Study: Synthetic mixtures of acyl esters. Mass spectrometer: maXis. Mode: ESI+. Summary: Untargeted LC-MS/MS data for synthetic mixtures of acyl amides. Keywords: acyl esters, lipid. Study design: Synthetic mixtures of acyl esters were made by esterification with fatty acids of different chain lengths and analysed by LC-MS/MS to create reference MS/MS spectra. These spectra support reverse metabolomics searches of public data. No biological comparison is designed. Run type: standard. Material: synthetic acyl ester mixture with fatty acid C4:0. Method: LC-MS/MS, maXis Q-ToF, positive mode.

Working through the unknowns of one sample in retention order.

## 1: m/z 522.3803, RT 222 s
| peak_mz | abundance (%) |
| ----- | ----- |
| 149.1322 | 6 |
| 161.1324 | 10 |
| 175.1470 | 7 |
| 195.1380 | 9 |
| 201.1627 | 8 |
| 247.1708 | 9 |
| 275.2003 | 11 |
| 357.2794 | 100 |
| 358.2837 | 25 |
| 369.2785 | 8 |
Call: Tentative composition C30H52NO6+. (p = 0.68).
Assigned peaks: m/z 149.1322 C11H17+ | m/z 161.1324 C12H17+ | m/z 175.1470 C13H19+ | m/z 195.1380 C12H19O2+ | m/z 201.1627 C15H21+ | m/z 275.2003 C18H27O2+ | m/z 357.2794 C24H37O2+

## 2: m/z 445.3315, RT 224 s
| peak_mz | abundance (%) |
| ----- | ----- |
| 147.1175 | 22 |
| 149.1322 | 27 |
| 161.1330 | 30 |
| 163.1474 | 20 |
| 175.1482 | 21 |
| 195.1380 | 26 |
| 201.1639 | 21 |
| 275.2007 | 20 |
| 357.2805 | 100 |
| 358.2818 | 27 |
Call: Composition C28H45O4+; not identified further. Likely class: Steroids and steroid derivatives. (p = 0.99).
Assigned peaks: m/z 147.1175 C11H15+ | m/z 149.1322 C11H17+ | m/z 161.1330 C12H17+ | m/z 163.1474 C12H19+ | m/z 175.1482 C13H19+ | m/z 195.1380 C12H19O2+ | m/z 201.1639 C15H21+ | m/z 275.2007 C18H27O2+

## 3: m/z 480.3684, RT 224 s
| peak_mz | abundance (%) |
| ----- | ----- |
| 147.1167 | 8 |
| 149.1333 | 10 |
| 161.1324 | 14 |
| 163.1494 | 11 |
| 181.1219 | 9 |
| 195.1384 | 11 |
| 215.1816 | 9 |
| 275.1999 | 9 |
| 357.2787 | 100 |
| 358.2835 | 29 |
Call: Tentative composition C28H50NO5+. Much of the strong signal is not assigned to this ion.

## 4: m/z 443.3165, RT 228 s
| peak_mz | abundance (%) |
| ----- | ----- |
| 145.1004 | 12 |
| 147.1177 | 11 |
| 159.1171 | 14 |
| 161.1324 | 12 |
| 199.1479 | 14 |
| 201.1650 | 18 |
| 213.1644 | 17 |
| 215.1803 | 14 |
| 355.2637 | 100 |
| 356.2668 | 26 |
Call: Likely CC(CCC(=O)OCC=CCO)C1CCC2C3C(O)CC4CC(O)CCC4(C)C3CC(O)C12C or a close isomer (C28H46O6, [M+H-2H2O]+). (p = 0.79).
Assigned peaks: m/z 145.1004 C11H13+ | m/z 159.1171 C12H15+ | m/z 161.1324 C12H17+ | m/z 199.1479 C15H19+ | m/z 213.1644 C16H21+ | m/z 355.2637 C24H35O2+ loss of C4H8O2
Chance of each structure for C28H46O6 [M+H-2H2O]+: CC(CCC(=O)OCC=CCO)C1CCC2C3C(O)CC4CC(O)CCC4(C)C3CC(O)C12C (0.22) | CCCC(=O)OC1CCC2(C)C(C1)CC(O)C1C2CC(O)C2(C)C(C(C)CCC(=O)O)CCC12 (in silico) (0.05) | not listed (0.73)

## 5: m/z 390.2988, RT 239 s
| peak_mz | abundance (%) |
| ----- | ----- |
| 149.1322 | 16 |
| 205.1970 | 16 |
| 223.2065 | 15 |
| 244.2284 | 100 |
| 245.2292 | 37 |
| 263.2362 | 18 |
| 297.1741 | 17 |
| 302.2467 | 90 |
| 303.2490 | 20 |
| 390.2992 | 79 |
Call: Low-mass fragments fit 149.1322 C11H17+. Formula: undetermined. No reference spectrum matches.

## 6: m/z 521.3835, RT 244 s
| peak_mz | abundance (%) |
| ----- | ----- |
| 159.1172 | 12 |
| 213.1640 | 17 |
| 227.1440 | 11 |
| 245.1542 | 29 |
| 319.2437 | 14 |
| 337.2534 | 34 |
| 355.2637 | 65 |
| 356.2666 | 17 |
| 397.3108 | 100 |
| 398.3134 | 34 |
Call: Likely formula C31H52O6 ([M+H]+, ion C31H53O6+). Much of the strong signal is not assigned to this ion.

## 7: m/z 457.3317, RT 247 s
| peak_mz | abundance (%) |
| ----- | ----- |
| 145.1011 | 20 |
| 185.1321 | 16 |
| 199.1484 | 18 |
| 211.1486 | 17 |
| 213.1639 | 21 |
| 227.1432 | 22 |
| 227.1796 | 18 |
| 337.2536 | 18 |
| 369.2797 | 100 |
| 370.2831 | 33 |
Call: Likely formula C29H48O6 ([M+H-2H2O]+, ion C29H45O4+). (p = 0.82).
Assigned peaks: m/z 145.1011 C11H13+ | m/z 185.1321 C14H17+ | m/z 199.1484 C15H19+ | m/z 211.1486 C16H19+ | m/z 213.1639 C16H21+ | m/z 227.1432 C16H19O+ | m/z 227.1796 C17H23+ | m/z 369.2797 C25H37O2+ loss of C4H8O2

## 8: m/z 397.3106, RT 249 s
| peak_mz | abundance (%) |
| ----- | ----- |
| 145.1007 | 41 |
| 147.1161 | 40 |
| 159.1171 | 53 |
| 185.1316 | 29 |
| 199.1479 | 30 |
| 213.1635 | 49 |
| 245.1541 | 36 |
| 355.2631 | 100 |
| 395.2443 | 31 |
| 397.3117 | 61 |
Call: Tentative composition C27H41O2+. (p = 0.50).
Assigned peaks: m/z 145.1007 C11H13+ | m/z 147.1161 C11H15+ | m/z 159.1171 C12H15+ | m/z 185.1316 C14H17+ | m/z 199.1479 C15H19+ | m/z 213.1635 C16H21+ | m/z 245.1541 C16H21O2+ | m/z 355.2631 C24H35O2+ loss of C3H6 | m/z 397.3117 C27H41O2+ (precursor)

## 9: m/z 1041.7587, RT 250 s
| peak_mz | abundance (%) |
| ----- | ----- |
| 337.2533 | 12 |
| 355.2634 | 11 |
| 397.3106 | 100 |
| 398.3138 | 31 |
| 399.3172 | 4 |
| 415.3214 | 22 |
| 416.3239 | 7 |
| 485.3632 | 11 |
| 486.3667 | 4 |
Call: Tentative composition C62H105O12+. This ion alone may not settle the call. (p = 0.70).
Assigned peaks: m/z 337.2533 C24H33O+ | m/z 355.2634 C24H35O2+ | m/z 397.3106 C27H41O2+ | m/z 415.3214 C27H43O3+ | m/z 485.3632 C31H49O4+

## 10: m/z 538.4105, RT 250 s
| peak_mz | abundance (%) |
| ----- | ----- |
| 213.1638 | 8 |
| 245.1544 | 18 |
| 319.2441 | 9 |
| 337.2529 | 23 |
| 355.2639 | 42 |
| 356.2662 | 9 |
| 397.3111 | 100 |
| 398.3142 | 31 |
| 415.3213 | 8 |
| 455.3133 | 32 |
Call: Tentative composition C31H56NO6+. This scan alone may not settle the call. Much of the strong signal is not assigned to this ion.

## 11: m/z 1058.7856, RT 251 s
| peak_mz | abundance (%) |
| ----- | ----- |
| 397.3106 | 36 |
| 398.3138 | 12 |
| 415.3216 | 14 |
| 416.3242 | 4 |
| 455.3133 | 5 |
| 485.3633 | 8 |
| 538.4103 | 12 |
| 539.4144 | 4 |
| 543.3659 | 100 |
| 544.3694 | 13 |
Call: Composition C62H108NO12+; not identified further. This ion alone may not settle the call. Much of the strong signal is not assigned to this ion.

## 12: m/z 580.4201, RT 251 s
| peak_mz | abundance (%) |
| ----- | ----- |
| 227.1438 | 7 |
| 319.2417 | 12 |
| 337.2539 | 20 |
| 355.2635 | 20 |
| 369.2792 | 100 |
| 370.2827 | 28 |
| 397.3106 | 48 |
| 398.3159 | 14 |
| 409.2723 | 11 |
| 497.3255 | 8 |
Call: Composition C33H58NO7+; not identified further. This ion alone may not settle the call. Much of the strong signal is not assigned to this ion.

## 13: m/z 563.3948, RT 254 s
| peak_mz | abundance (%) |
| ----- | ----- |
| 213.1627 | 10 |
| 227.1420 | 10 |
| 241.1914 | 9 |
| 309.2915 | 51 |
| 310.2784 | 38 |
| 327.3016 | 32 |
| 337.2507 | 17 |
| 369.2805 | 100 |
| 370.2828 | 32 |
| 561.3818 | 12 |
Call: Composition C33H55O7+; not identified further. This ion alone may not settle the call.

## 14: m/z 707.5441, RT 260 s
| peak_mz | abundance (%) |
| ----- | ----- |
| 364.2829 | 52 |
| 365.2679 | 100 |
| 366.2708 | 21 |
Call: Tentative composition C40H76NaO8+. (p = 0.64).
Assigned peaks: m/z 365.2679 C22H37O4+

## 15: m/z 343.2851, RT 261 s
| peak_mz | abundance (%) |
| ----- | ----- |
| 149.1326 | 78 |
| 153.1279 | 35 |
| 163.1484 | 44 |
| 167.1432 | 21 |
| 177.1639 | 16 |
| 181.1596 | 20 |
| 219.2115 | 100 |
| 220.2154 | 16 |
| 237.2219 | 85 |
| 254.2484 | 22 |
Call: Composition C20H39O4+; not identified further. Likely class: Fatty Acyls. (p = 1.00).
Assigned peaks: m/z 149.1326 C11H17+ | m/z 153.1279 C10H17O+ | m/z 163.1484 C12H19+ | m/z 167.1432 C11H19O+ | m/z 177.1639 C13H21+ | m/z 237.2219 C16H29O+

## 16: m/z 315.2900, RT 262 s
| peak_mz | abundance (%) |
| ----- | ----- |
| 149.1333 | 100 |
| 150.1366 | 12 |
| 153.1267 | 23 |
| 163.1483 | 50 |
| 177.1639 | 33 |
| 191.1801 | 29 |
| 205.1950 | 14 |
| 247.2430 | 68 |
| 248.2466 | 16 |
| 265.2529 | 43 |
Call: Composition C19H39O3+; not identified further. This ion alone may not settle the call.

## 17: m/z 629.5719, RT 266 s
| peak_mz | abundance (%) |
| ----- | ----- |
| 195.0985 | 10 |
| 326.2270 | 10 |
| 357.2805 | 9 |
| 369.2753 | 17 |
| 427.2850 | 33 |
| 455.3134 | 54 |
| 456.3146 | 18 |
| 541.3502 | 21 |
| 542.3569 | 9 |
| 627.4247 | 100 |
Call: Composition C38H77O6+; not identified further. This scan alone may not settle the call. Much of the strong signal is not assigned to this ion.

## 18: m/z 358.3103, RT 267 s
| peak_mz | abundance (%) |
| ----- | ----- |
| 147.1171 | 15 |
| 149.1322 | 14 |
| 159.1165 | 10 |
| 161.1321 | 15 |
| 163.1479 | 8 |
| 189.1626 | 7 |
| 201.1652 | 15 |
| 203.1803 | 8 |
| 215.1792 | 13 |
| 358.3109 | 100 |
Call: Tentative composition C24H40NO+.

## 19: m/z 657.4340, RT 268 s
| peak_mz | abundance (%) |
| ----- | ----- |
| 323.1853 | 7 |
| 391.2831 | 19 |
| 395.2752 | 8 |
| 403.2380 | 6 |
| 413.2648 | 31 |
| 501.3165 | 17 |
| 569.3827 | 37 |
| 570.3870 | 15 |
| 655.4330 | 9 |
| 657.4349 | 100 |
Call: Tentative composition C37H62NaO8+. This ion alone may not settle the call. (p = 0.64).
Assigned peaks: m/z 323.1853 C18H27O5+ | m/z 391.2831 C24H39O4+ | m/z 395.2752 C21H40NaO5+ | m/z 413.2648 C24H38NaO4+ | m/z 501.3165 C28H46NaO6+

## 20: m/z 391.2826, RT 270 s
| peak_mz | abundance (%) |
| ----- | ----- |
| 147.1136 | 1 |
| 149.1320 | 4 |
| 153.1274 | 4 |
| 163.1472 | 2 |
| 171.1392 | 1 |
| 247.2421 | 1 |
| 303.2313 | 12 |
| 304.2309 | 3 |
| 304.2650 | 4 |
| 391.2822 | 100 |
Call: Likely formula C22H40O4 ([M+Na]+, ion C22H40NaO4+). Likely class: Fatty Acyls. (p = 0.88).
Assigned peaks: m/z 149.1320 C11H17+ | m/z 153.1274 C10H17O+ | m/z 163.1472 C12H19+ | m/z 247.2421 C18H31+ | m/z 303.2313 C20H31O2+ loss of C2H9NaO2 | m/z 391.2822 C22H40NaO4+ (precursor)
Chance of each structure for C22H40O4 [M+Na]+: Octadecyl fumarate, CCCCCCCCCCCCCCCCCCOC(=O)C=CC(=O)O (0.44) | 3-[(Z)-tetradec-7-enoyl]oxyoctanoic acid, CCCCCCC=CCCCCCC(=O)OC(CCCCC)CC(=O)O (0.10) | 3-octanoyloxytetradec-7-enoic acid, CCCCCCC=CCCCC(CC(=O)O)OC(=O)CCCCCCC (0.05) | not listed (0.41)

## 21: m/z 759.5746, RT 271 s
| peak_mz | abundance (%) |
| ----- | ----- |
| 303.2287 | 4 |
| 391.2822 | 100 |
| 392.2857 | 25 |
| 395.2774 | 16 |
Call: Tentative composition C44H80NaO8+. (p = 0.78).
Assigned peaks: m/z 303.2287 C18H32NaO2+

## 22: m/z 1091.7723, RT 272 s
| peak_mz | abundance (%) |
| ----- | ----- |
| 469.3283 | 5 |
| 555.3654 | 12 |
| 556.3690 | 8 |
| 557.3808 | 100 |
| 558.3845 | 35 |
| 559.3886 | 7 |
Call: Tentative composition C64H108NaO12+. This ion alone may not settle the call. Much of the strong signal is not assigned to this ion.

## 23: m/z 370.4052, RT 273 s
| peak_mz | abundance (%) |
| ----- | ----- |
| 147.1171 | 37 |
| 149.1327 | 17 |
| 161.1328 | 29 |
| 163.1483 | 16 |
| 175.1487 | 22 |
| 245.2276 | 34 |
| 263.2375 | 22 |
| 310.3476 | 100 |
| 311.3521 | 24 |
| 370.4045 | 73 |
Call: Tentative composition C24H52NO+.

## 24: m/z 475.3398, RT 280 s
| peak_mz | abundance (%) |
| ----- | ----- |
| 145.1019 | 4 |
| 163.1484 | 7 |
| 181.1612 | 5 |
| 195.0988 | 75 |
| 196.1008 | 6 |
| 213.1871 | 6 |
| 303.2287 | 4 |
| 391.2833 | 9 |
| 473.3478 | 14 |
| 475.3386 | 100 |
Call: Tentative composition C27H48NaO5+. (p = 0.81).
Assigned peaks: m/z 163.1484 C12H19+ | m/z 195.0988 C9H16NaO3+ | m/z 303.2287 C18H32NaO2+ | m/z 391.2833 C24H39O4+ loss of C3H9NaO | m/z 475.3386 C27H48NaO5+ (precursor)

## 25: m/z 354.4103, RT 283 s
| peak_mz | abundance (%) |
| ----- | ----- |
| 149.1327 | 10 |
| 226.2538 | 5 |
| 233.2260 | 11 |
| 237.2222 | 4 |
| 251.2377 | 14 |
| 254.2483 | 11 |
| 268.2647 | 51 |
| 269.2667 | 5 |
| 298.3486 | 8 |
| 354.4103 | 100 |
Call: Tentative composition C24H52N+. This scan alone may not settle the call.

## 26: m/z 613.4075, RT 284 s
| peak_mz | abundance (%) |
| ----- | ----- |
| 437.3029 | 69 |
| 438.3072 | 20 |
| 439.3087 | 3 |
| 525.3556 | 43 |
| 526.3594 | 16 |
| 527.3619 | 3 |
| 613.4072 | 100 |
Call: Likely formula C35H58O7 ([M+Na]+, ion C35H58NaO7+). This scan alone may not settle the call. (p = 0.87).
Assigned peaks: m/z 437.3029 C27H42NaO3+ | m/z 613.4072 C35H58NaO7+ (precursor)

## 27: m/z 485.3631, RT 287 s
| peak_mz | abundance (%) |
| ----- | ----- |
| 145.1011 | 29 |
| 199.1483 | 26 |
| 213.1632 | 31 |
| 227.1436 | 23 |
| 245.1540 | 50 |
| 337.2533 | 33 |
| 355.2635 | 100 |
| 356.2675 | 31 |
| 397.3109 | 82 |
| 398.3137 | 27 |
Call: Likely formula C31H52O6 ([M+H-2H2O]+, ion C31H49O4+). (p = 0.82).
Assigned peaks: m/z 145.1011 C11H13+ | m/z 199.1483 C15H19+ | m/z 213.1632 C16H21+ | m/z 227.1436 C16H19O+ | m/z 245.1540 C16H21O2+ | m/z 337.2533 C24H33O+ | m/z 355.2635 C24H35O2+ | m/z 397.3109 C27H41O2+ loss of C4H8O2

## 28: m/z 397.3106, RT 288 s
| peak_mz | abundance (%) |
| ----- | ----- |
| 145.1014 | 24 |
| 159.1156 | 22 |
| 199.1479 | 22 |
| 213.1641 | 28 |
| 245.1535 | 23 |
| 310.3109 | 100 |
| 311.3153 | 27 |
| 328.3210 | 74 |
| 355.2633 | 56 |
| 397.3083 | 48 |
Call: Tentative composition C27H41O2+.

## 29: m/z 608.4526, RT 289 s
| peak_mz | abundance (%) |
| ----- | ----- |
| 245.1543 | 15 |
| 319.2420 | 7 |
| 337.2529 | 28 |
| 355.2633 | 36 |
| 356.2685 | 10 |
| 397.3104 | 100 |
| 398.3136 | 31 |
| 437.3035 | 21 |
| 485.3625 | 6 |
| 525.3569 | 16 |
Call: Tentative composition C35H62NO7+. This ion alone may not settle the call. Much of the strong signal is not assigned to this ion.

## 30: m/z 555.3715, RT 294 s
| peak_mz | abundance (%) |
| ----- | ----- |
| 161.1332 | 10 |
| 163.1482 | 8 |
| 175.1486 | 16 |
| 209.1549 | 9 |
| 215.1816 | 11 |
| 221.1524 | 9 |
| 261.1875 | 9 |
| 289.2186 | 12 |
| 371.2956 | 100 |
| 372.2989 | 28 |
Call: Low-mass fragments fit 163.1482 C12H19+. Formula: undetermined. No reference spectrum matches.

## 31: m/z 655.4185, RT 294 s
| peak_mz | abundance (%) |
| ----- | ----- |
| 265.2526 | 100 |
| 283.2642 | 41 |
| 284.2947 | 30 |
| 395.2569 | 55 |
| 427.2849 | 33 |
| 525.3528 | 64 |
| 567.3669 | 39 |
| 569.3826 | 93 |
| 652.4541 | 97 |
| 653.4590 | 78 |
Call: Tentative composition C37H60NaO8+. (p = 0.80).
Assigned peaks: m/z 265.2526 C18H33O+ | m/z 395.2569 C26H35O3+ | m/z 427.2849 C27H39O4+ | m/z 525.3528 C31H50NaO5+

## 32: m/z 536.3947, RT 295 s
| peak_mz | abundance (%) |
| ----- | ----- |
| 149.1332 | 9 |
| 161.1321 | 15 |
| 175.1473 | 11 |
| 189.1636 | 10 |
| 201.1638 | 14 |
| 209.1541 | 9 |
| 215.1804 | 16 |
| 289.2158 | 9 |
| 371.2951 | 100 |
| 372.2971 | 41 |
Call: Likely formula C31H50O6 ([M+NH4]+, ion C31H54NO6+). (p = 0.90).
Assigned peaks: m/z 161.1321 C12H17+ | m/z 175.1473 C13H19+ | m/z 189.1636 C14H21+ | m/z 201.1638 C15H21+ | m/z 209.1541 C13H21O2+ | m/z 289.2158 C19H29O2+ | m/z 371.2951 C25H39O2+

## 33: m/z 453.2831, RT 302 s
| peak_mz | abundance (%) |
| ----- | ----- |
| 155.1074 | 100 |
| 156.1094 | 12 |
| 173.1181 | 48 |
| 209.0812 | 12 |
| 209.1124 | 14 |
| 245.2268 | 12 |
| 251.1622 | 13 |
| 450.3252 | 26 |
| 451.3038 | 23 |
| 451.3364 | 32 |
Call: Formula: undetermined. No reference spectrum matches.

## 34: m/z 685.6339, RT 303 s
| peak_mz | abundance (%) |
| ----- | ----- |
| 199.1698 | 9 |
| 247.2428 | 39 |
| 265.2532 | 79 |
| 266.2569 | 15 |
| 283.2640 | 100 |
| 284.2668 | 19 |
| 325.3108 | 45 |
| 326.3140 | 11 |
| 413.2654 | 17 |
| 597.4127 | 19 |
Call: Composition C42H85O6+; not identified further.
